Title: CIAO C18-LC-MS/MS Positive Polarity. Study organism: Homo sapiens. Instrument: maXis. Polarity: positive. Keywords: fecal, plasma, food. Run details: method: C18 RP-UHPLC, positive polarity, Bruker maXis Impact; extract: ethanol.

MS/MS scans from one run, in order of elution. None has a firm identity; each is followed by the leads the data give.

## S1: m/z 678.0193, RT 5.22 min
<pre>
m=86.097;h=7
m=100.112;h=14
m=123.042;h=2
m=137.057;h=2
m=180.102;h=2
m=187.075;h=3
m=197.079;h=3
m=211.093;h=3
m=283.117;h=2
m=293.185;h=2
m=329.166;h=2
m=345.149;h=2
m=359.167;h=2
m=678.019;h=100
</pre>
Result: Fragments with one fitting formula: 100.112 C6H14N+, 86.097 C5H12N+. Possible markers: 86.097 (leucine or isoleucine immonium). Formula: undetermined. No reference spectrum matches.

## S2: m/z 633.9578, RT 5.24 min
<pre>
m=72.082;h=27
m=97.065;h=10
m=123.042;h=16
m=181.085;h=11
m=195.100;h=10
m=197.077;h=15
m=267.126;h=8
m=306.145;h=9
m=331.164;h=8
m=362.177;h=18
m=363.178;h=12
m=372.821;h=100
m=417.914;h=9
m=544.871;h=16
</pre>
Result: Fragments with one fitting formula: 97.065 C6H9O+, 72.082 C4H10N+. Formula: undetermined. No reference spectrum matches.

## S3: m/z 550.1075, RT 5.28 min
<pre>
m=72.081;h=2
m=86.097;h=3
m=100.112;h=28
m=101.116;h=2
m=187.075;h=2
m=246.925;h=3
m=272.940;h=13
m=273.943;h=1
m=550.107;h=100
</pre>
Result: Fragments with one fitting formula: 100.112 C6H14N+, 86.097 C5H12N+, 72.081 C4H10N+. Formula: undetermined. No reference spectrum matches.

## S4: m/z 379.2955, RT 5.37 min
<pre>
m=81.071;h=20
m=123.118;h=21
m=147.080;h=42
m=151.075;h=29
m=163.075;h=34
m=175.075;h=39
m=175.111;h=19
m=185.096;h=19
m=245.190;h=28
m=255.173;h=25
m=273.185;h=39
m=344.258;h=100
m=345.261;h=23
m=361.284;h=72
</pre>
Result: Best ion formula, uncertain: C22H39N2O3+.
Annotated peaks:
147.080 C10H11O+
151.075 C9H11O2+
163.075 C10H11O2+
175.075 C11H11O2+
175.111 C12H15O+
185.096 C13H13O+ loss of C9H26N2O2
245.190 C17H25O+ loss of C5H14N2O2
344.258 C22H34NO2+ loss of H2O + NH3
361.284 C22H37N2O2+ loss of H2O

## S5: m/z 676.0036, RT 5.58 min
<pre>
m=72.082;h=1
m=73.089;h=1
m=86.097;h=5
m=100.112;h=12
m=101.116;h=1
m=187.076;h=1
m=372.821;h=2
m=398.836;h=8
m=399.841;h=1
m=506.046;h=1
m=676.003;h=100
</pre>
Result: Fragments with one fitting formula: 100.112 C6H14N+, 86.097 C5H12N+, 72.082 C4H10N+. Possible markers: 86.097 (leucine or isoleucine immonium). Formula: undetermined. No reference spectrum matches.

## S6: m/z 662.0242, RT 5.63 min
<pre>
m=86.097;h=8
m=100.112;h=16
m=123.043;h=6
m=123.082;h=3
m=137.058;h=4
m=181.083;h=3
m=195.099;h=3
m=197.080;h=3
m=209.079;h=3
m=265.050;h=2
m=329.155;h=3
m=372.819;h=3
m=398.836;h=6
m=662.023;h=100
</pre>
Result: Fragments with one fitting formula: 100.112 C6H14N+, 86.097 C5H12N+. Possible markers: 86.097 (leucine or isoleucine immonium). Formula: undetermined. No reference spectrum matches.

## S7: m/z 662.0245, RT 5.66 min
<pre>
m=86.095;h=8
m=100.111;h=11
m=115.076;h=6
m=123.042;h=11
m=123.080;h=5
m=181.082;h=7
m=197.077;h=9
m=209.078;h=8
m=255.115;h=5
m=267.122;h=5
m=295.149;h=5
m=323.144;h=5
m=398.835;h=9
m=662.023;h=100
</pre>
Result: Fragments with one fitting formula: 115.076 C6H11O2+, 100.111 C6H14N+. Formula: undetermined. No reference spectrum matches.

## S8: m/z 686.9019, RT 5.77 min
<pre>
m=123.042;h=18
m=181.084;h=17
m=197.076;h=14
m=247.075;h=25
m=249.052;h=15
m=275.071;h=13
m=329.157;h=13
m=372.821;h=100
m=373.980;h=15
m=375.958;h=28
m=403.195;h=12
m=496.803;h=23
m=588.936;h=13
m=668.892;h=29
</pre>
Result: Neutral losses: H2O to 668.892. Formula: undetermined. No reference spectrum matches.

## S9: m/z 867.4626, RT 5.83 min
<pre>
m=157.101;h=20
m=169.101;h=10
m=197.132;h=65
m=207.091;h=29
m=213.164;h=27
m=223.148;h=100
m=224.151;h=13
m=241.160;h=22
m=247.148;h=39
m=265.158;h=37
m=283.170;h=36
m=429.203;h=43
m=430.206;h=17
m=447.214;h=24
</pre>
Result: Fragments with one fitting formula: 169.101 C13H13+, 157.101 C12H13+. Formula: undetermined. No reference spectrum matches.

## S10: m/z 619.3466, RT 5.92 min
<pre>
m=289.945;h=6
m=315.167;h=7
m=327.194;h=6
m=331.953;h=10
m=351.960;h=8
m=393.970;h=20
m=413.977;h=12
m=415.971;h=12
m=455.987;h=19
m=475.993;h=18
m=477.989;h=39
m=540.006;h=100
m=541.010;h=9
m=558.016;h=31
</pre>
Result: Best ion formula, uncertain: C33H48N4NaO6+. A better scan would help confirm this. Some main peaks are unassigned, so the spectrum may be mixed.

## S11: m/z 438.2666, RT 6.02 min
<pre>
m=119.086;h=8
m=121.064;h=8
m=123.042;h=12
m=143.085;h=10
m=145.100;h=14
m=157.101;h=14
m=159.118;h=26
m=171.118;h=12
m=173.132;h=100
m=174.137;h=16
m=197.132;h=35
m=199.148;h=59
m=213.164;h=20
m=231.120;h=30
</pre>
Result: Likely formula C24H36O4S ([M+NH4]+, ion C24H40NO4S+).
Annotated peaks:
119.086 C9H11+
143.085 C11H11+
157.101 C12H13+
159.118 C12H15+
173.132 C13H17+
197.132 C15H17+
199.148 C15H19+
213.164 C16H21+
231.120 C15H19S+
Structure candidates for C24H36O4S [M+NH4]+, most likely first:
CCC(C)C(=O)OC1CC(C)C=C2C=CC(C)C(CCC3CC(S)CC(=O)O3)C21 (in silico) 0.15
something else 0.85

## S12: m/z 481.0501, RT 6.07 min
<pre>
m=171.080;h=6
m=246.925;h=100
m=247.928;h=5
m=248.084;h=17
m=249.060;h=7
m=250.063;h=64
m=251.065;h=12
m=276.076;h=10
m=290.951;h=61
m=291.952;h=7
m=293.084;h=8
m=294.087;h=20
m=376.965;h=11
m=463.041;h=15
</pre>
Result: Neutral losses: H2O to 463.041. Candidate ion formulas, none certain: C12H20N4NaO11P2+, score 0.39. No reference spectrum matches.

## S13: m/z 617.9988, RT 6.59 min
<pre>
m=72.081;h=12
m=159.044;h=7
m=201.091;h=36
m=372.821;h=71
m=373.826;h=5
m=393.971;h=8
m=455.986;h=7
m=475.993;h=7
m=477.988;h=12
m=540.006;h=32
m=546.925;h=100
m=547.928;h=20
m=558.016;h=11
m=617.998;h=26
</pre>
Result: Reads as inorganic or metal-containing ion.

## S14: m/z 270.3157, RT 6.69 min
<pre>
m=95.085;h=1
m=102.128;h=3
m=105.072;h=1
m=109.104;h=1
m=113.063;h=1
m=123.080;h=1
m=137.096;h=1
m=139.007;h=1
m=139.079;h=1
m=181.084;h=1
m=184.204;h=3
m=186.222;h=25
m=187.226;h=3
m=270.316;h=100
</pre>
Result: Ion formula C18H40N+; adduct and structure open. A better scan would help confirm this.
Annotated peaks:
102.128 C6H16N+ loss of C12H24
186.222 C12H28N+ loss of C6H12
270.316 C18H40N+ (precursor)

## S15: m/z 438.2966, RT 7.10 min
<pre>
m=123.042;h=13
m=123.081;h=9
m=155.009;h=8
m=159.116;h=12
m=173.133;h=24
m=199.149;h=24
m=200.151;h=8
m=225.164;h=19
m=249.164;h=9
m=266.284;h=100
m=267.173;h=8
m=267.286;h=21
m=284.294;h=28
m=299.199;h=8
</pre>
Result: Tentatively the lipid LPE O-16:1 (C21H44NO6P, [M+H]+).
Annotated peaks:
173.133 C13H17+
199.149 C15H19+
225.164 C17H21+
266.284 C18H36N+ loss of C3H9O6P
267.173 C12H28O4P+ loss of C9H17NO2
284.294 C18H38NO+ loss of C3H7O5P
299.199 C13H32O5P+ loss of C8H13NO

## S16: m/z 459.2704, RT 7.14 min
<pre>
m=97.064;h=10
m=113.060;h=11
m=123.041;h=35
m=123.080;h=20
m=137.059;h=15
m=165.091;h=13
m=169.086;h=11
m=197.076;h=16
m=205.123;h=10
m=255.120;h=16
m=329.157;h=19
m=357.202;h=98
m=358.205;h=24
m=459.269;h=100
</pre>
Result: Fragments with one fitting formula: 113.060 C6H9O2+. Formula: undetermined. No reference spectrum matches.

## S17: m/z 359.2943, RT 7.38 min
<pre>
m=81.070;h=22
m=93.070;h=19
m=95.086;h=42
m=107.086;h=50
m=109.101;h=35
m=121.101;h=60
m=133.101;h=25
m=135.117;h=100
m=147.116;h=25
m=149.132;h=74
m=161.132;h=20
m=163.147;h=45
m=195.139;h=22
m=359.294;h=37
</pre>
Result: [M+H-H2O]+ of C24H40O3; best candidate, uncertain: Lithocholic acid, CC(CCC(=O)O)C1CCC2C3CCC4CC(O)CCC4(C)C3CCC12C. Likely class: Steroids and steroid derivatives.
Annotated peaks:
81.070 C6H9+
93.070 C7H9+
95.086 C7H11+
107.086 C8H11+
109.101 C8H13+
121.101 C9H13+
133.101 C10H13+
135.117 C10H15+
147.116 C11H15+
149.132 C11H17+
161.132 C12H17+ loss of C12H22O2
163.147 C12H19+ loss of C12H20O2
359.294 C24H39O2+ (precursor)
Structure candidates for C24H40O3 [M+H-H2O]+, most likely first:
Lithocholic acid, CC(CCC(=O)O)C1CCC2C3CCC4CC(O)CCC4(C)C3CCC12C 0.60
CC(CCC(=O)O)C1CCC2C3CCC4CCCC(O)C4(C)C3CCC12C 0.04
7alpha-Hydroxy-5beta-cholan-24-oic Acid, CC(CCC(=O)O)C1CCC2C3C(O)CC4CCCCC4(C)C3CCC12C 0.03
something else 0.33

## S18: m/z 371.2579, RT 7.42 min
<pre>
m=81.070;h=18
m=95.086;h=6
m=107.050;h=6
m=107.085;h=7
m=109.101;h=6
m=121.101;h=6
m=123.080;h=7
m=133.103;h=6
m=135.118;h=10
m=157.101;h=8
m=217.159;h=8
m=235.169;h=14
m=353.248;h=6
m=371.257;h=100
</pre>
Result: Likely formula C24H34O3 ([M+H]+, ion C24H35O3+). Likely class: Steroids and steroid derivatives.
Annotated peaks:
81.070 C6H9+
95.086 C7H11+
107.050 C7H7O+
107.085 C8H11+
109.101 C8H13+
121.101 C9H13+
135.118 C10H15+
157.101 C12H13+
217.159 C15H21O+ loss of C9H14O2
235.169 C15H23O2+ loss of C9H12O
353.248 C24H33O2+ loss of H2O
371.257 C24H35O3+ (precursor)
Structure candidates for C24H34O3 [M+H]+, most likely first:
CC(CCC(=O)O)C1CCC2C3C(=O)C=C4C=CCCC4(C)C3CCC12C (in silico) 0.11
CC12CCC(O)CC1=CC(=O)C1C2CCC2(C)C1CC(O)C2C1=CCCC1 0.10
CC(CCC(=O)O)C1CCC2C3=CC=C4CC(=O)CCC4(C)C3CCC21C 0.06
something else 0.73

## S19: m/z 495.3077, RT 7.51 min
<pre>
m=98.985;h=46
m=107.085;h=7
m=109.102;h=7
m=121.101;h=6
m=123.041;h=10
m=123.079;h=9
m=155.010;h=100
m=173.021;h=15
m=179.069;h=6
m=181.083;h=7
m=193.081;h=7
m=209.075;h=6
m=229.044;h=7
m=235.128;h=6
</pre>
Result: Likely formula C24H47O8P ([M+H]+, ion C24H48O8P+). Likely class: Glycerophospholipids. A better scan would help confirm this.
Annotated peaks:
98.985 H4O4P+
107.085 C8H11+
109.102 C8H13+
121.101 C9H13+
155.010 C3H8O5P+
173.021 C3H10O6P+

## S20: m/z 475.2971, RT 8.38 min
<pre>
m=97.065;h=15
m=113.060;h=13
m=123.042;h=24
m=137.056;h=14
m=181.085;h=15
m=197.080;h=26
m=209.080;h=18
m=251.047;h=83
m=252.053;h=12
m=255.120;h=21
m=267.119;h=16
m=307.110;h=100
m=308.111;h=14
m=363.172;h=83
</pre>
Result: Likely formula C28H43O4P ([M+H]+, ion C28H44O4P+). A better scan would help confirm this.
Annotated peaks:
97.065 C6H9O+
251.047 C12H12O4P+
307.110 C16H20O4P+ loss of C12H24
363.172 C20H28O4P+ loss of C8H16
Structure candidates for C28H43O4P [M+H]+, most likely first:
bis(2,4-ditert-butylphenyl) hydrogen phosphate, CC(C)(C)c1ccc(OP(=O)(O)Oc2ccc(C(C)(C)C)cc2C(C)(C)C)c(C(C)(C)C)c1 0.36
bis(2,6-ditert-butylphenyl) hydrogen phosphate, CC(C)(C)c1cccc(C(C)(C)C)c1OP(=O)(O)Oc1c(C(C)(C)C)cccc1C(C)(C)C 0.05
bis(4-tert-butylphenyl) 2-ethylhexyl phosphate, CCCCC(CC)COP(=O)(Oc1ccc(C(C)(C)C)cc1)Oc1ccc(C(C)(C)C)cc1 0.03
CC(C)(C)CC(C)(C)c1ccc(OP(=O)(O)Oc2ccc(C(C)(C)CC(C)(C)C)cc2)cc1 0.03
something else 0.53

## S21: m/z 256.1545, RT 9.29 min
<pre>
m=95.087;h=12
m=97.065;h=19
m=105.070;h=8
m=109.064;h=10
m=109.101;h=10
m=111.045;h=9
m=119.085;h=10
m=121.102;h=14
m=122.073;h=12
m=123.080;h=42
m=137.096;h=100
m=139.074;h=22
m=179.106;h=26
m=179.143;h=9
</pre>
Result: Best ion formula, uncertain: C13H22NO4+. A better scan would help confirm this.
Annotated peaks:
95.087 C7H11+ loss of C6H11NO4
97.065 C6H9O+ loss of C7H13NO3
105.070 C8H9+ loss of C5H13NO4
109.101 C8H13+ loss of C5H9NO4
111.045 C6H7O2+ loss of C7H15NO2
119.085 C9H11+ loss of C4H11NO4
121.102 C9H13+ loss of C4H9NO4
122.073 C8H10O+•
137.096 C9H13O+ loss of C4H9NO3
179.143 C12H19O+ loss of CH3NO3

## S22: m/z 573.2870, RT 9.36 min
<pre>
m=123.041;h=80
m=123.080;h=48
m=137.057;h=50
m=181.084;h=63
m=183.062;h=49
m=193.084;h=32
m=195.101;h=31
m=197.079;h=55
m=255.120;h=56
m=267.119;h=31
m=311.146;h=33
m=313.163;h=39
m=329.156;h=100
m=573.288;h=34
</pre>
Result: Formula: undetermined. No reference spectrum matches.

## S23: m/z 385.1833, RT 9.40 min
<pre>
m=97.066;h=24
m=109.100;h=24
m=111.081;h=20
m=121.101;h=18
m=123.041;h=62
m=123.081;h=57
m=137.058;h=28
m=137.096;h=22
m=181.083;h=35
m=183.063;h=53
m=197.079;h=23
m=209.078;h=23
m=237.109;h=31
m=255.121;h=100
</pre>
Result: Fragments with one fitting formula: 137.096 C9H13O+, 121.101 C9H13+, 111.081 C7H11O+, 97.066 C6H9O+. Formula: undetermined. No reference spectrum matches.

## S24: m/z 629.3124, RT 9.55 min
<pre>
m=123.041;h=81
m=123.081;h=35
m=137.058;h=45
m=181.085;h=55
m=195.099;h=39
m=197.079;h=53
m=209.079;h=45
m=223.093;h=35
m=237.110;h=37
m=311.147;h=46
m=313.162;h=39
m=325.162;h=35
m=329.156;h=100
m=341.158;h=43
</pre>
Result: Formula: undetermined. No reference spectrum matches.

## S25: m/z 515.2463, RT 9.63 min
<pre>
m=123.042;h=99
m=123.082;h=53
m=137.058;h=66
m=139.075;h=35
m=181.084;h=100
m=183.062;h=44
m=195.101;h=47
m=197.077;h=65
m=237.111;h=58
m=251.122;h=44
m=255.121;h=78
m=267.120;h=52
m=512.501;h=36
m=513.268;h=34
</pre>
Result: Best ion formula, uncertain: C23H40NaO11+. A better scan would help confirm this.
Annotated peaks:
139.075 C8H11O2+
183.062 C7H12NaO4+
267.120 C12H20NaO5+

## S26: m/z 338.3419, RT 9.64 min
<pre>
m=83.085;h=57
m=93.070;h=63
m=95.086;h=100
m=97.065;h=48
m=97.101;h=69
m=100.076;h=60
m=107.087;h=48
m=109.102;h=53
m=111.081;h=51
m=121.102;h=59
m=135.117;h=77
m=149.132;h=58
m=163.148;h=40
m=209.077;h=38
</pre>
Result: Likely formula C22H43NO ([M+H]+, ion C22H44NO+). Likely class: Fatty Acyls.
Annotated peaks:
83.085 C6H11+
93.070 C7H9+
95.086 C7H11+
97.065 C6H9O+
97.101 C7H13+
100.076 C5H10NO+
109.102 C8H13+
111.081 C7H11O+
121.102 C9H13+
135.117 C10H15+
149.132 C11H17+ loss of C11H27NO
163.148 C12H19+ loss of C10H25NO

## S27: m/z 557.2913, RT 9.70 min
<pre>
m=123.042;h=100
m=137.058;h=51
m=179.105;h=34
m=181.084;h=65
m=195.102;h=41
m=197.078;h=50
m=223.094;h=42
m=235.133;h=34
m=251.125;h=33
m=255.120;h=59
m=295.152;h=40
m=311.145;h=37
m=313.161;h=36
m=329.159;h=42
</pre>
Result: Formula: undetermined. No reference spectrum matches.

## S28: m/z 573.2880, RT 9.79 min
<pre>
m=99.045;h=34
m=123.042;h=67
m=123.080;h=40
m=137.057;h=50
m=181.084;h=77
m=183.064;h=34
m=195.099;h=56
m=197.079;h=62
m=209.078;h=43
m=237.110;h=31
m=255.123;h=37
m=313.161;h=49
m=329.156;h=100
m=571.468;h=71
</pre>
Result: Formula: undetermined. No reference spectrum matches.

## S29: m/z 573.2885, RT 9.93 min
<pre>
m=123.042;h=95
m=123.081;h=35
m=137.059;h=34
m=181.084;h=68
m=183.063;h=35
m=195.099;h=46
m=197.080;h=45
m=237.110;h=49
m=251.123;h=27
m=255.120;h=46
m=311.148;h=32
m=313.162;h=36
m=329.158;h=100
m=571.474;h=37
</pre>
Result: Formula: undetermined. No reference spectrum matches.
